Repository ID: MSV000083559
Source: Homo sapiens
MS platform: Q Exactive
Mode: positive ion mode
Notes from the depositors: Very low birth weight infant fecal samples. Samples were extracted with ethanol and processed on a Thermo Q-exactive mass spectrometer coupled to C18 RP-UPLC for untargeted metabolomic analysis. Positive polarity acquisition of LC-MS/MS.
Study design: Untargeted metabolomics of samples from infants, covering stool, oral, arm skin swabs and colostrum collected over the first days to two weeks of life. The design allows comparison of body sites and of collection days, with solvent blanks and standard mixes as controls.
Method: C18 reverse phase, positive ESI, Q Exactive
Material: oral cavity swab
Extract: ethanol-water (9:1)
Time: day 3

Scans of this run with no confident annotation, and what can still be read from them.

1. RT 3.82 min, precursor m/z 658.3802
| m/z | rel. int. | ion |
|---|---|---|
| 83.086 | 7 | C6H11+ |
| 93.070 | 5 | C7H9+ |
| 95.086 | 6 | C7H11+ |
| 97.101 | 19 | C7H13+ |
| 107.085 | 10 | C8H11+ |
| 125.096 | 29 |  |
| 135.117 | 13 | C10H15+ |
| 145.101 | 7 | C11H13+ |
| 153.091 | 6 | C9H13O2+ |
| 163.112 | 24 | C11H15O+ |
| 171.102 | 7 | C9H15O3+ |
| 181.122 | 5 | C11H17O2+ |
| 189.112 | 25 | C9H17O4+ |
| 227.128 | 100 | C12H19O4+ |
| 228.131 | 11 |  |
| 397.222 | 23 | C21H33O7+ |
| 415.233 | 14 | C21H35O8+ |
| 453.248 | 18 | C24H37O8+ |
Likely formula C33H52O12 ([M+NH4]+, ion C33H56NO12+). A better scan would help confirm this.

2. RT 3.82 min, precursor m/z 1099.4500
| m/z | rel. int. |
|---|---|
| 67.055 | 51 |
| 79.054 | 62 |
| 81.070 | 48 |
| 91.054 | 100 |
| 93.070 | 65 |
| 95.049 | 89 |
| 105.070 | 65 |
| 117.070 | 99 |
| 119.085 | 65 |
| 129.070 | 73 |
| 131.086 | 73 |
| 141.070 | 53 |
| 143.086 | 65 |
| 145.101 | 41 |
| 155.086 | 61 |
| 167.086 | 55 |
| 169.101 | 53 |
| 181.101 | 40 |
Small ions: 169.101 C13H13+, 155.086 C12H11+, 145.101 C11H13+, 143.086 C11H11+, 141.070 C11H9+, 131.086 C10H11+, 129.070 C10H9+, 119.085 C9H11+, 117.070 C9H9+, 105.070 C8H9+, 93.070 C7H9+, 91.054 C7H7+, 81.070 C6H9+, 79.054 C6H7+, 67.055 C5H7+. Often a marker: 91.054 (benzyl or tropylium); isomers are possible.

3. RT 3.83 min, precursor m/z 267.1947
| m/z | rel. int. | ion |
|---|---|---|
| 71.086 | 75 | C5H11+ |
| 81.070 | 32 | C6H9+ |
| 83.049 | 100 | C5H7O+ |
| 93.070 | 18 | C7H9+ |
| 95.086 | 34 | C7H11+ |
| 99.080 | 75 | C6H11O+ |
| 107.085 | 21 | C8H11+ |
| 109.101 | 19 | C8H13+ |
| 123.080 | 20 |  |
| 125.096 | 19 |  |
| 133.101 | 18 | C10H13+ |
| 151.112 | 18 | C10H15O+ |
| 153.091 | 25 | C9H13O2+ |
| 167.143 | 34 | C11H19O+ |
| 209.117 | 23 | C12H17O3+ loss of C4H10 |
| 211.133 | 19 | C12H19O3+ loss of C4H8 |
| 249.185 | 32 | C16H25O2+ loss of H2O |
| 267.196 | 67 | C16H27O3+ precursor |
A weak lead: FA 16:3;O, C16H26O3, [M+H]+.

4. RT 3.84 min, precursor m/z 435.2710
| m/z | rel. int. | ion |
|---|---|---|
| 57.070 | 8 | C4H9+ |
| 69.070 | 8 | C5H9+ |
| 71.086 | 7 | C5H11+ |
| 81.070 | 13 | C6H9+ |
| 83.086 | 7 | C6H11+ |
| 93.070 | 7 | C7H9+ |
| 95.086 | 13 | C7H11+ |
| 96.018 | 8 |  |
| 97.101 | 11 | C7H13+ |
| 99.080 | 8 | C6H11O+ |
| 107.086 | 8 | C8H11+ |
| 109.065 | 6 | C7H9O+ |
| 109.101 | 10 | C8H13+ |
| 123.080 | 7 |  |
| 125.096 | 12 |  |
| 133.101 | 6 | C10H13+ |
| 169.047 | 10 | C6H10NaO4+ |
| 435.272 | 100 | C23H40NaO6+ precursor |
Likely formula C23H40O6 ([M+Na]+, ion C23H40NaO6+). Another ion of the same compound would help confirm this.

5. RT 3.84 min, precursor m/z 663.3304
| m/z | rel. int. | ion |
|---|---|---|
| 67.055 | 17 | C5H7+ |
| 81.070 | 21 | C6H9+ |
| 83.086 | 21 | C6H11+ |
| 93.070 | 19 | C7H9+ |
| 95.086 | 22 | C7H11+ |
| 97.101 | 41 | C7H13+ |
| 99.044 | 18 | C5H7O2+ |
| 107.085 | 31 | C8H11+ |
| 109.101 | 25 | C8H13+ |
| 121.101 | 19 |  |
| 125.096 | 56 |  |
| 163.112 | 17 | C11H15O+ |
| 189.112 | 30 | C9H17O4+ |
| 211.094 | 20 | C9H16NaO4+ |
| 227.128 | 62 | C12H19O4+ |
| 249.110 | 100 | C12H18NaO4+ |
| 475.230 | 21 |  |
| 663.331 | 81 | C33H52NaO12+ precursor |
Best ion formula, uncertain: C33H52NaO12+. Another ion of the same compound would help confirm this.

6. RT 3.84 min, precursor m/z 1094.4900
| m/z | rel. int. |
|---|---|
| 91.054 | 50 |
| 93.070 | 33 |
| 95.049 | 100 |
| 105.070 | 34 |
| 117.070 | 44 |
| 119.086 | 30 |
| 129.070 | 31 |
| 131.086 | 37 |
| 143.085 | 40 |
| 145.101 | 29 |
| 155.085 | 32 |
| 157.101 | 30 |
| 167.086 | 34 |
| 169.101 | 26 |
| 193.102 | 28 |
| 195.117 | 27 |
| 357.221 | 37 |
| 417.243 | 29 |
Small ions: 169.101 C13H13+, 157.101 C12H13+, 155.085 C12H11+, 145.101 C11H13+, 143.085 C11H11+, 131.086 C10H11+, 129.070 C10H9+, 119.086 C9H11+, 117.070 C9H9+, 105.070 C8H9+, 93.070 C7H9+, 91.054 C7H7+. Often a marker: 91.054 (benzyl or tropylium); isomers are possible.

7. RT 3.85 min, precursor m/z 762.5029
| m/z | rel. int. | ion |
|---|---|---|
| 67.055 | 13 | C5H7+ |
| 81.070 | 10 | C6H9+ |
| 83.086 | 14 | C6H11+ |
| 97.101 | 37 | C7H13+ |
| 107.086 | 14 | C8H11+ |
| 109.101 | 13 | C8H13+ |
| 125.096 | 50 |  |
| 153.091 | 10 | C9H13O2+ |
| 171.102 | 11 | C9H15O3+ |
| 189.112 | 44 | C9H17O4+ |
| 227.128 | 100 | C12H19O4+ |
| 228.131 | 12 |  |
| 245.138 | 12 | C12H21O5+ |
| 277.216 | 10 | C18H29O2+ |
| 393.262 | 86 | C23H37O5+ |
| 397.222 | 20 | C21H33O7+ |
| 399.238 | 23 | C21H35O7+ |
| 415.232 | 23 | C21H35O8+ |
Likely formula C39H68O13 ([M+NH4]+, ion C39H72NO13+).

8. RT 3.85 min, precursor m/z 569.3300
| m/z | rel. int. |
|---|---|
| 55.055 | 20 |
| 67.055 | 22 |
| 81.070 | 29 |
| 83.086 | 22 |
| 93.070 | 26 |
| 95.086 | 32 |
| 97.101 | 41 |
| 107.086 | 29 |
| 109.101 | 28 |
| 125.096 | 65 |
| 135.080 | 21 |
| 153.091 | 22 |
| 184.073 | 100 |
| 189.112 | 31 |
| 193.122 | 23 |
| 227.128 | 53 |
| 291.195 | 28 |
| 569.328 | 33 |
Small ions: 109.101 C8H13+, 107.086 C8H11+, 97.101 C7H13+, 95.086 C7H11+, 93.070 C7H9+, 83.086 C6H11+, 81.070 C6H9+, 67.055 C5H7+, 55.055 C4H7+.
